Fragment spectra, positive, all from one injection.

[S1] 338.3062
81.0688;41[C6H9+] 83.0825;28 84.0779;12 97.0629;19 121.1026;19 135.1126;13 147.1162;14[C11H15+] 149.1319;14[C11H17+] 159.0210;14 161.1322;23[C12H17+] 163.0409;13 177.1679;13 199.1490;16 203.1874;12 208.1326;14 263.2383;16 277.1504;12 277.1782;78 278.1862;14 285.3048;19 292.1013;13 295.1912;12 296.2031;12 303.2684;25[C21H35O+ loss of H2O + NH3] 319.2256;34 320.2265;16 320.2945;185[C21H38NO+ loss of H2O] 321.2969;33 325.6703;15 326.3033;15 329.2482;12 331.2589;23 333.7170;14 336.2922;13 336.3241;14 338.3047;999[C21H40NO2+ (precursor)]
Call: Ion formula probably C21H40NO2+. Estimated probability 0.84. tR 4.6 min.

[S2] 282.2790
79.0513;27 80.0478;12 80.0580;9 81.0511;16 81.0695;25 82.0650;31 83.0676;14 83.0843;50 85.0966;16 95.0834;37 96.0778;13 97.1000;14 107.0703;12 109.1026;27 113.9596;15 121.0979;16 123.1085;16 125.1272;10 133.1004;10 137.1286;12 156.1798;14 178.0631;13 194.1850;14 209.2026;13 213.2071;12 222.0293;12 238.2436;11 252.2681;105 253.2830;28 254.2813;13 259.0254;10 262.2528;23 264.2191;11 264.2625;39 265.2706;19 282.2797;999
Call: Composition C18H36NO+; not identified further. tR 4.4 min.

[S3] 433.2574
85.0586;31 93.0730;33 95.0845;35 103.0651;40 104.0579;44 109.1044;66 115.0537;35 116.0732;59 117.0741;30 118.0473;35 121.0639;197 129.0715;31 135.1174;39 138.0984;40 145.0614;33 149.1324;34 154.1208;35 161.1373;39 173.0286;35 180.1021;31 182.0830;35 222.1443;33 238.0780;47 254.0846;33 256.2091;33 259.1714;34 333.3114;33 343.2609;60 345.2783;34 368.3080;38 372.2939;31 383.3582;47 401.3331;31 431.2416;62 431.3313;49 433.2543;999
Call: Small ions: 149.1324 C11H17+, 135.1174 C10H15+, 115.0537 C9H7+, 95.0845 C7H11+. tR 4.5 min.

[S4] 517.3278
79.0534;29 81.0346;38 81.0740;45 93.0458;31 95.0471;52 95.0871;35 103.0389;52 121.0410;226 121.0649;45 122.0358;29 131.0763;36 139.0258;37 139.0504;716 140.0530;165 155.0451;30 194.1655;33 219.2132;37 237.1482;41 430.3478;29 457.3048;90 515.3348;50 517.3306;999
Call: Neutral losses: C2H4O2 to 457.3048. Small ions: 121.0649 C8H9O+, 103.0389 C4H7O3+. tR 4.5 min.

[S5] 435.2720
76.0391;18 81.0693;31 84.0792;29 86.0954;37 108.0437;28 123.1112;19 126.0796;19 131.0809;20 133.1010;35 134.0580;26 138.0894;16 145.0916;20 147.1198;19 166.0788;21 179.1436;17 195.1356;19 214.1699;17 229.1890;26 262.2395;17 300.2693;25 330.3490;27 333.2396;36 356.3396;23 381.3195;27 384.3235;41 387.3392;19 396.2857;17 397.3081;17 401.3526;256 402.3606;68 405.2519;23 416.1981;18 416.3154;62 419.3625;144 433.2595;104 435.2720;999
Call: Small ions: 133.1010 C10H13+, 86.0954 C5H12N+, 81.0693 C6H9+, 76.0391 C2H6NO2+. tR 4.4 min.

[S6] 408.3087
81.0326;65[C5H5O+] 82.0566;65 86.0587;149[C4H8NO+] 104.0662;52 107.0850;109[C8H11+] 119.0859;42[C9H11+] 125.0953;46[C8H13O+] 132.0259;79 132.0645;999[C5H10NO3+] 139.0086;42 145.0995;61[C11H13+] 153.0492;75 158.0820;55 162.0952;75 170.0934;44 236.1211;48 298.2383;46[C17H32NO3+] 317.1731;44 324.2635;42 337.2919;44 347.3515;57 354.1666;57 384.1588;69 390.2621;52 408.3069;99[C24H42NO4+ (precursor)]
Call: Ion formula probably C24H42NO4+. Estimated probability 0.66. tR 4.6 min.

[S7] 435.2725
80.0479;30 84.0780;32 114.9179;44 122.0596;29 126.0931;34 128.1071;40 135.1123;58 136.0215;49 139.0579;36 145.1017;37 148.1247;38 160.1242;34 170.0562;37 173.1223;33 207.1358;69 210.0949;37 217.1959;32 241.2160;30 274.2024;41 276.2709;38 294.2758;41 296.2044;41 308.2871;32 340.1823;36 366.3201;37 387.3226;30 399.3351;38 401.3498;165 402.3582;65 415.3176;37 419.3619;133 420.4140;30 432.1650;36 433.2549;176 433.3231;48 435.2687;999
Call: Small ions: 145.1017 C11H13+, 128.1071 C7H14NO+. tR 4.4 min.

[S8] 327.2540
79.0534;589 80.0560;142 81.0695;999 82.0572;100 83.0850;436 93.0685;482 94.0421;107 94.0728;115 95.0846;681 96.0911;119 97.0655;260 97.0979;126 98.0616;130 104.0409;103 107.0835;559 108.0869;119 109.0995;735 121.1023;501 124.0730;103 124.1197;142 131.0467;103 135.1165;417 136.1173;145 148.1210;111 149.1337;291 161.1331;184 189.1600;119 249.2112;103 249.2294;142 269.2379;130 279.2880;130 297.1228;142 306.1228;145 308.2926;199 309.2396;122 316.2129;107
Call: Ion formula probably C19H35O4+. A better scan would help confirm this. tR 4.5 min.

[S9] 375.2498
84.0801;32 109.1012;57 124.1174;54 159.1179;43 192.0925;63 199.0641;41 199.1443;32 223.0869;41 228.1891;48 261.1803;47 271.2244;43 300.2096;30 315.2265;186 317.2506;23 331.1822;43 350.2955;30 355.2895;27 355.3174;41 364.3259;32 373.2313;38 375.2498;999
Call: Neutral losses: C2H4O2 to 315.2265. Small ions: 109.1012 C8H13+, 84.0801 C5H10N+. Possible markers: 84.0801 (lysine or pipecolate immonium). tR 4.4 min.

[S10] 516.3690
83.0478;41[C5H7O+] 103.0522;48 121.0392;54 121.0632;826[C8H9O+] 122.0665;99 220.1172;40[C9H18NO5+] 236.1574;40 236.2334;163 272.0487;40 329.2564;52 356.2956;999[C24H38NO+] 357.2972;119 358.3051;40 394.2643;40 500.3787;46 513.4001;41 514.3158;53 514.3752;54 516.3697;703[C31H50NO5+ (precursor)]
Call: Ion formula probably C31H50NO5+. A better scan would help confirm this. Estimated probability 0.78. tR 4.5 min.

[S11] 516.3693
105.0819;46 119.0851;65[C9H11+] 121.0635;387[C8H9O+] 124.9958;48 129.0693;52[C10H9+] 139.0501;59 143.0897;48 184.0688;92 237.2394;51 247.1702;50 356.2933;999[C24H38NO+] 357.2988;133 514.4020;54 516.3693;431[C31H50NO5+ (precursor)]
Call: Ion formula probably C31H50NO5+. A better scan would help confirm this. Estimated probability 0.78. tR 4.5 min.

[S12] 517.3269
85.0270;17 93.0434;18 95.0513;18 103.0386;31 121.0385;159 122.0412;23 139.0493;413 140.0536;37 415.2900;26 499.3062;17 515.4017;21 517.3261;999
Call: Small ions: 139.0493 C6H7N2O2+, 103.0386 C4H7O3+. tR 4.5 min.

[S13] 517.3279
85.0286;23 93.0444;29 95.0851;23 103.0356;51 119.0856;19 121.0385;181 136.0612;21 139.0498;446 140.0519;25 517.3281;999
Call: Small ions: 95.0851 C7H11+, 85.0286 C4H5O2+. tR 4.6 min.

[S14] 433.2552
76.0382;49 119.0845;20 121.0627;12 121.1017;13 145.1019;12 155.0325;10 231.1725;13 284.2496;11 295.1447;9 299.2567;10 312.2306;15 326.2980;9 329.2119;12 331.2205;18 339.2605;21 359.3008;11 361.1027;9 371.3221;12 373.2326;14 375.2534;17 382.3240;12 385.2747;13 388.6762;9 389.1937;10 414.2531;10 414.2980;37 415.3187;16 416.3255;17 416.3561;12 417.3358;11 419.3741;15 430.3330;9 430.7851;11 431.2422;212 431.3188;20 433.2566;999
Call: Ion formula probably C23H38NaO6+. This spectrum alone may not be enough to confirm it. tR 4.5 min.

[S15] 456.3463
121.0637;597[C8H9O+] 122.0671;63 180.1022;41[C10H14NO2+] 278.2491;26 296.2591;82[C18H34NO2+] 297.2612;68 336.2863;93[C21H38NO2+] 456.3454;999[C29H46NO3+ (precursor)]
Call: Ion formula probably C29H46NO3+. Estimated probability 0.55. tR 4.4 min.

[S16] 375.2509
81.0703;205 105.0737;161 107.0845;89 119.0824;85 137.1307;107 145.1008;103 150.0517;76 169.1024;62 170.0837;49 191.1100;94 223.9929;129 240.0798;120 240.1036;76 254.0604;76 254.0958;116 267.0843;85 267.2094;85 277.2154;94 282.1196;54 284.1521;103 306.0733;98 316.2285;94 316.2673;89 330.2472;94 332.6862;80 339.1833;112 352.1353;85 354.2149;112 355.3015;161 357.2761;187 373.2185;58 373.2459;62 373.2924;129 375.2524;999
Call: Small ions: 145.1008 C11H13+, 107.0845 C8H11+, 81.0703 C6H9+. tR 4.5 min.

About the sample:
Species: Homo sapiens
Acquired on: maXis
Sample metadata: method: reverse phase C18, ESI positive, maXis II; clinical group: healthy; material: feces; extract: methanol-water (1:1)
Title: twin study
Accession: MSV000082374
